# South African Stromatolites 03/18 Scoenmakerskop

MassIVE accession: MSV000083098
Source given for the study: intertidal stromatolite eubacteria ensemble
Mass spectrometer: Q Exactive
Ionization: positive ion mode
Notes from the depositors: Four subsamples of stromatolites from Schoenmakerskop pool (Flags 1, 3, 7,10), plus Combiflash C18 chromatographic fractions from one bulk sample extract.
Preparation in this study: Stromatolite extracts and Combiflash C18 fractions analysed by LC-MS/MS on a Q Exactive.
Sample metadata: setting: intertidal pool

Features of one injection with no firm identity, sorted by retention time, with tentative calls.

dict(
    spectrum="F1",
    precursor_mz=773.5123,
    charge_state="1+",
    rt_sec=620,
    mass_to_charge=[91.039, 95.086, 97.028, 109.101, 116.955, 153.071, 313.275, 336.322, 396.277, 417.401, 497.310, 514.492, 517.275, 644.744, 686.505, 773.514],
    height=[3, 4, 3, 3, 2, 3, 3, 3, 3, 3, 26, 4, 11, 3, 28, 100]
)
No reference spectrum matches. No confident formula. By mass alone: 153.071 C12H9+, 109.101 C8H13+, 95.086 C7H11+, 91.039 C3H7O3+.

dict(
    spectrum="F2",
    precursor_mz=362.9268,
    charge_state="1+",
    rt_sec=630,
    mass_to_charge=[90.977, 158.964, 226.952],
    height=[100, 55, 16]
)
Likely salt cluster ion: C5H5O10Na6+. (p = 0.94)

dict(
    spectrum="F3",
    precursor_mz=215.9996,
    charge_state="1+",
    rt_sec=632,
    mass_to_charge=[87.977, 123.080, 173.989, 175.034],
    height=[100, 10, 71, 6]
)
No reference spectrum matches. No confident formula. Neutral losses: C2H2O to 173.989.

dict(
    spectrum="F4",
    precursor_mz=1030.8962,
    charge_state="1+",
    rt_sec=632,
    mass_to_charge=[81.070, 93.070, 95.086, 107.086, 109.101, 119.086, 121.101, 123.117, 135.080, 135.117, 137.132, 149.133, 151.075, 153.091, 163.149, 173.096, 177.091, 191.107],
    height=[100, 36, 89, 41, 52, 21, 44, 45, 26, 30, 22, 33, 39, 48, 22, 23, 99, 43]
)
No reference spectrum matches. No confident formula. By mass alone: 163.149 C12H19+, 149.133 C11H17+, 137.132 C10H17+, 135.117 C10H15+, 123.117 C9H15+, 121.101 C9H13+, 119.086 C9H11+, 109.101 C8H13+, 107.086 C8H11+, 95.086 C7H11+, 93.070 C7H9+, 81.070 C6H9+.

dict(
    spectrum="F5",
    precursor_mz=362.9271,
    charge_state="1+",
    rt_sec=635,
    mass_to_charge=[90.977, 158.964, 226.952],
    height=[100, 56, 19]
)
Reads as inorganic or metal-containing ion. (p = 0.80)

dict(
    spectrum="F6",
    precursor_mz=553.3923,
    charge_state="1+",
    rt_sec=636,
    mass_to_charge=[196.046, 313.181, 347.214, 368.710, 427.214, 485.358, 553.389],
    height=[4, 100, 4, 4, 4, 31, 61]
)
Ion formula probably C30H58NaO5S+. This ion alone may not settle the call. (p = 0.57).
Peaks: 313.181 = C15H30NaO3S+; 553.389 = C30H58NaO5S+ (precursor)

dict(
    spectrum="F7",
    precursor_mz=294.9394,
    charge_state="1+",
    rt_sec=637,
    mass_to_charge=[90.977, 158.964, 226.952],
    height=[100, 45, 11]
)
Reads as inorganic or metal-containing ion. (p = 0.80)

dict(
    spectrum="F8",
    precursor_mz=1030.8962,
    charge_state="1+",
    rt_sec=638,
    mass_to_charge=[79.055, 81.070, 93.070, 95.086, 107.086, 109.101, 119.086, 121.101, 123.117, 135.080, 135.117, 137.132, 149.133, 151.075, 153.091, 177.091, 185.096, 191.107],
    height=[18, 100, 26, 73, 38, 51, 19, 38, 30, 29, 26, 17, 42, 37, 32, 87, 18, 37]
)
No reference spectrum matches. No confident formula. By mass alone: 149.133 C11H17+, 137.132 C10H17+, 135.117 C10H15+, 123.117 C9H15+, 121.101 C9H13+, 119.086 C9H11+, 109.101 C8H13+, 107.086 C8H11+, 95.086 C7H11+, 93.070 C7H9+, 81.070 C6H9+, 79.055 C6H7+.

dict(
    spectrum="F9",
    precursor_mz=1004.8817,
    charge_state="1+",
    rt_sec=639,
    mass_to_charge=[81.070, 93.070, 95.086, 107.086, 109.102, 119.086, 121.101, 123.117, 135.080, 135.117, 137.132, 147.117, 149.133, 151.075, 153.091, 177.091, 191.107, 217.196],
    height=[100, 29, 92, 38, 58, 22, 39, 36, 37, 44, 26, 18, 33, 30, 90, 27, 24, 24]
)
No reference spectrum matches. No confident formula. By mass alone: 149.133 C11H17+, 147.117 C11H15+, 137.132 C10H17+, 135.117 C10H15+, 123.117 C9H15+, 121.101 C9H13+, 119.086 C9H11+, 109.102 C8H13+, 107.086 C8H11+, 95.086 C7H11+, 93.070 C7H9+, 81.070 C6H9+.

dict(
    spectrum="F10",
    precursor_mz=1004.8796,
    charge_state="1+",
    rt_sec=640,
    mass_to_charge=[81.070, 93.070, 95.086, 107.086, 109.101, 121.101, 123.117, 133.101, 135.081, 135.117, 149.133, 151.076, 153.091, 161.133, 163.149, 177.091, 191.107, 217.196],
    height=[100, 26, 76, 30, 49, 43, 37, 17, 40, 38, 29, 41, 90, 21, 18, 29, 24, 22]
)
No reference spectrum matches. No confident formula. By mass alone: 163.149 C12H19+, 161.133 C12H17+, 149.133 C11H17+, 135.117 C10H15+, 135.081 C9H11O+, 133.101 C10H13+, 123.117 C9H15+, 121.101 C9H13+, 109.101 C8H13+, 107.086 C8H11+, 95.086 C7H11+, 93.070 C7H9+, 81.070 C6H9+.

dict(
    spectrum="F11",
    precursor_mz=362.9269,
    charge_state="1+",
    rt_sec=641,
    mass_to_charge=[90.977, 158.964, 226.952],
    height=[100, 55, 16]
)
Likely salt cluster ion: C5H5O10Na6+. (p = 0.94)

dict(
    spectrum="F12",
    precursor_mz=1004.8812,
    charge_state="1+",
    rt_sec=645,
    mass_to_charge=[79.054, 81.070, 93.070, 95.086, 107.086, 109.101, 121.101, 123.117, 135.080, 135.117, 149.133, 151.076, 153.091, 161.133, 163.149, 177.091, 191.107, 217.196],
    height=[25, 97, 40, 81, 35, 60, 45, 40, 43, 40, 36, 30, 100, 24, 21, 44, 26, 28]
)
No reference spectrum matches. No confident formula. By mass alone: 163.149 C12H19+, 161.133 C12H17+, 151.076 C9H11O2+, 149.133 C11H17+, 135.117 C10H15+, 135.080 C9H11O+, 123.117 C9H15+, 121.101 C9H13+, 109.101 C8H13+, 107.086 C8H11+, 95.086 C7H11+, 93.070 C7H9+, 81.070 C6H9+, 79.054 C6H7+.

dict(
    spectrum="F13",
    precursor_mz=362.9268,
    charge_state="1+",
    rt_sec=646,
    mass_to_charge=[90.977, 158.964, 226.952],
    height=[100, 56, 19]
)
Reads as inorganic or metal-containing ion. (p = 0.80)

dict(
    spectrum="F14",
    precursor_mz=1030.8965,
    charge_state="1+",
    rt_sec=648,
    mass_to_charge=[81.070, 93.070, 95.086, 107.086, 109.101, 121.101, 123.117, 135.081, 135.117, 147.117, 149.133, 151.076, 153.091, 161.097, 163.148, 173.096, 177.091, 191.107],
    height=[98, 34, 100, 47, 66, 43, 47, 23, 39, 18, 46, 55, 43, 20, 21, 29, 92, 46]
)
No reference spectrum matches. No confident formula. By mass alone: 163.148 C12H19+, 149.133 C11H17+, 147.117 C11H15+, 135.117 C10H15+, 135.081 C9H11O+, 123.117 C9H15+, 121.101 C9H13+, 109.101 C8H13+, 107.086 C8H11+, 95.086 C7H11+, 93.070 C7H9+, 81.070 C6H9+.

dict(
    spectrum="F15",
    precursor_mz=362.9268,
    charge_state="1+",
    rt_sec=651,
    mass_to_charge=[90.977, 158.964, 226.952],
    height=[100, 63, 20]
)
Reads as inorganic or metal-containing ion. (p = 0.80)

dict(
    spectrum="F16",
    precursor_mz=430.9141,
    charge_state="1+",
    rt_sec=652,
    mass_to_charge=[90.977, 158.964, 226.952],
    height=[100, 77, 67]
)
Likely salt cluster ion: C6H6O12Na7+. (p = 0.84)

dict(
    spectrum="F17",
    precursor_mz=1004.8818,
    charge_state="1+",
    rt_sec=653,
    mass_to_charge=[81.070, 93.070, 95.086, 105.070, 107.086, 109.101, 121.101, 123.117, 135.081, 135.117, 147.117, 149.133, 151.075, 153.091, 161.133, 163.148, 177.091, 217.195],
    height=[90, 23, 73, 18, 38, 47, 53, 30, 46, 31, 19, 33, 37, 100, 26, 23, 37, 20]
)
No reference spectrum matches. No confident formula. By mass alone: 163.148 C12H19+, 161.133 C12H17+, 149.133 C11H17+, 147.117 C11H15+, 135.117 C10H15+, 135.081 C9H11O+, 123.117 C9H15+, 121.101 C9H13+, 109.101 C8H13+, 107.086 C8H11+, 105.070 C8H9+, 95.086 C7H11+, 93.070 C7H9+, 81.070 C6H9+.

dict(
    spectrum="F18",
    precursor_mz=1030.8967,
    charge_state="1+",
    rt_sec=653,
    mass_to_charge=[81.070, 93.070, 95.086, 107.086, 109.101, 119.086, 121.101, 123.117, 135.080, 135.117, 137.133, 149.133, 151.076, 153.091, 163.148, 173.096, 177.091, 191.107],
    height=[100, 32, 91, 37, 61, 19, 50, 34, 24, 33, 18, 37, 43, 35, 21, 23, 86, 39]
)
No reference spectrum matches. No confident formula. By mass alone: 163.148 C12H19+, 149.133 C11H17+, 137.133 C10H17+, 135.117 C10H15+, 135.080 C9H11O+, 123.117 C9H15+, 121.101 C9H13+, 119.086 C9H11+, 109.101 C8H13+, 107.086 C8H11+, 95.086 C7H11+, 93.070 C7H9+, 81.070 C6H9+.

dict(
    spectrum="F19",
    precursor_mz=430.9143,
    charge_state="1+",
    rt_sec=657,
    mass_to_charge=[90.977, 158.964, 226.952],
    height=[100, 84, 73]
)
Likely salt cluster ion: C6H6O12Na7+. (p = 0.84)

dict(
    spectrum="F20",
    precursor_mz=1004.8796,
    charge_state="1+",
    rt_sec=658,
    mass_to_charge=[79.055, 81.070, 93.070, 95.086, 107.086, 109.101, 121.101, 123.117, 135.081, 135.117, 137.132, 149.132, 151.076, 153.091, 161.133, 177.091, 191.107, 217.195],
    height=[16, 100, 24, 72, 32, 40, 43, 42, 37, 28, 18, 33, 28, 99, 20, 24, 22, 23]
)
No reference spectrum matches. No confident formula. By mass alone: 161.133 C12H17+, 149.132 C11H17+, 137.132 C10H17+, 135.117 C10H15+, 135.081 C9H11O+, 123.117 C9H15+, 121.101 C9H13+, 109.101 C8H13+, 107.086 C8H11+, 95.086 C7H11+, 93.070 C7H9+, 81.070 C6H9+, 79.055 C6H7+.

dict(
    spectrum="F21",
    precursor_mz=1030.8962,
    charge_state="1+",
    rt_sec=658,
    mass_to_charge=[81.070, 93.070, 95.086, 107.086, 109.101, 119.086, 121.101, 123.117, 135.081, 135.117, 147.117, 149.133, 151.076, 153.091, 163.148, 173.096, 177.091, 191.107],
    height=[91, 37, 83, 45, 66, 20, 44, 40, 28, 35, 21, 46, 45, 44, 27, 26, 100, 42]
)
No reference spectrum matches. No confident formula. By mass alone: 163.148 C12H19+, 149.133 C11H17+, 147.117 C11H15+, 135.117 C10H15+, 135.081 C9H11O+, 123.117 C9H15+, 121.101 C9H13+, 119.086 C9H11+, 109.101 C8H13+, 107.086 C8H11+, 95.086 C7H11+, 93.070 C7H9+, 81.070 C6H9+.

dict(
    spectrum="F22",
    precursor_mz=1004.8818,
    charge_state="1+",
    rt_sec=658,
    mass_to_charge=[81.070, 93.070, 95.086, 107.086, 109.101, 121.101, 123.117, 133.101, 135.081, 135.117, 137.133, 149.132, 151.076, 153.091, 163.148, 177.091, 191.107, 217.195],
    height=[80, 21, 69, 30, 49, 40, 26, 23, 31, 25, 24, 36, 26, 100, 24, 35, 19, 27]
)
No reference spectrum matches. No confident formula. By mass alone: 163.148 C12H19+, 149.132 C11H17+, 137.133 C10H17+, 135.117 C10H15+, 135.081 C9H11O+, 133.101 C10H13+, 123.117 C9H15+, 121.101 C9H13+, 109.101 C8H13+, 107.086 C8H11+, 95.086 C7H11+, 93.070 C7H9+, 81.070 C6H9+.

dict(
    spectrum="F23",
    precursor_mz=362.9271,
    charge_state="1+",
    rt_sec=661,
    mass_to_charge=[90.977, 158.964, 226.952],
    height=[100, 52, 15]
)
Likely salt cluster ion: C5H5O10Na6+. (p = 0.94)

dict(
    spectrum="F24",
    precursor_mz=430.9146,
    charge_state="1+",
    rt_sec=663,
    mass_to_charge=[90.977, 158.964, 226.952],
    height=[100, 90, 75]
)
Likely salt cluster ion: C6H6O12Na7+. (p = 0.84)

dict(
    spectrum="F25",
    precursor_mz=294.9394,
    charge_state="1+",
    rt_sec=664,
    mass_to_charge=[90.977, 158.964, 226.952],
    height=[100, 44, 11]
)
Reads as inorganic or metal-containing ion. (p = 0.80)
